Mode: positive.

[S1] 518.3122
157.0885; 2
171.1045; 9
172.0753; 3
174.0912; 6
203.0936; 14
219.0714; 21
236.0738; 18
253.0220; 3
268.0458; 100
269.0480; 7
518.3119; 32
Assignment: Tentative formulas, best first: C26H48NO7S+ (score 0.10, explains 85%). RT = 0.4 min

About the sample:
Source given for the study: environmental samples
This injection: method: carbonyl derivatization
Project: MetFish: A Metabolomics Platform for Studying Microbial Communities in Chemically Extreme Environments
